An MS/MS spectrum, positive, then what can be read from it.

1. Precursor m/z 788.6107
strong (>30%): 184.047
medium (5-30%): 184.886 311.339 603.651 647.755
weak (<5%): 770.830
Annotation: Tentative composition C44H87NO8P+. Much of the strong signal is not assigned to this ion. Retention 3877 s.

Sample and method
Sample origin: Homo sapiens
Mass spectrometer: LTQ Orbitrap Velos
Study design: Lipidomics of primary human airway epithelial cells infected with recombinant icMERS-CoV or mock-treated, sampled over a 0 to 48 h time course. The design compares infected with time-matched mock cells to define the host lipid response.
Preparation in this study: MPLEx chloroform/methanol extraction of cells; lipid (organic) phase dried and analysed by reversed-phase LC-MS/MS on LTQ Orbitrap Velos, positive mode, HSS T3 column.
Sample: time: 48 h; extract: MPLEx chloroform/methanol, lipid phase; method: lipidomics, positive mode, LC-MS/MS, LTQ Orbitrap Velos; treatment: icMERS-CoV infection; material: primary human airway epithelial cells
Project: Primary human airway epithelial cells lipidome response to an icMERS coronavirus
Accession: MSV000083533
